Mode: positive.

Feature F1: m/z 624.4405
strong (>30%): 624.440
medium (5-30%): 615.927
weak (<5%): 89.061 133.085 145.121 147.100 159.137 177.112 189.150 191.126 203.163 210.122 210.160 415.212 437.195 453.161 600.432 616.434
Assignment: Small ions: 89.061 C4H9O2+. Observed at 43 s.

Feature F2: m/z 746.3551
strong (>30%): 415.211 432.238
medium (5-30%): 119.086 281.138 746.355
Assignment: Tentative formulas, best first: C42H52NO11+, score 0.12. Small ions: 119.086 C9H11+. Observed at 41 s.

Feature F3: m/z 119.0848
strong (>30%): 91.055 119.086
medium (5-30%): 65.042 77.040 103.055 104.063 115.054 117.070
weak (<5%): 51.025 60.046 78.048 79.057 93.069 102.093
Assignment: Ion formula probably C9H11+. Possibly formed in the source. Observed at 42 s.

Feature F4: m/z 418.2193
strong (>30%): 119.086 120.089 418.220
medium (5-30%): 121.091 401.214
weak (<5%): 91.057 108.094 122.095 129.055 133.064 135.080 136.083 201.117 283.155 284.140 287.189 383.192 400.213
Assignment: Small ions: 129.055 C6H9O3+, 119.086 C9H11+. Observed at 37 s.

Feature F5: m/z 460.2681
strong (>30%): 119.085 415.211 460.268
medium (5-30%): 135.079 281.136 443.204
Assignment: Ion formula probably C26H38NO6+. Observed at 37 s.
Peak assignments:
119.085 = C9H11+
415.211 = C24H31O6+ loss of C2H7N
460.268 = precursor

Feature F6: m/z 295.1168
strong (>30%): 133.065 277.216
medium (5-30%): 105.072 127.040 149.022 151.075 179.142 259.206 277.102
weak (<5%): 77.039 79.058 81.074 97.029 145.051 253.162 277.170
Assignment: Precursor loses C6H10O5 to 133.065. Small ions: 127.040 C6H7O3+. Observed at 37 s.

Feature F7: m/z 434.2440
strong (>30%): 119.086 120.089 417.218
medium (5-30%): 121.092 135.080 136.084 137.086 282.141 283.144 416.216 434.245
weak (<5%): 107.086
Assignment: Tentative formulas, best first: C26H32N3O3+, score 0.89. If right, neutral C26H31N3O3, [M+H]+. If C26H32N3O3+: assigned ions: 417.218 C26H29N2O3+, 283.144 C17H19N2O2+, 135.080 C9H11O+, 119.086 C9H11+, 107.086 C8H11+. Precursor loses NH3 to 417.218. Observed at 34 s.

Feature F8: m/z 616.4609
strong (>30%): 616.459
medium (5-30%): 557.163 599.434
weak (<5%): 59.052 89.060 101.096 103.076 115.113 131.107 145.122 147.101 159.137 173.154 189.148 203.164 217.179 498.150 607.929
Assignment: Precursor loses NH3 to 599.434. Small ions: 173.154 C10H21O2+, 131.107 C7H15O2+, 103.076 C5H11O2+, 101.096 C6H13O+, 89.060 C4H9O2+. Observed at 43 s.

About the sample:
Species: Homo sapiens
Sample: method: positive mode; material: postmortem serum; clinical group: control (non-SIDS death)
Data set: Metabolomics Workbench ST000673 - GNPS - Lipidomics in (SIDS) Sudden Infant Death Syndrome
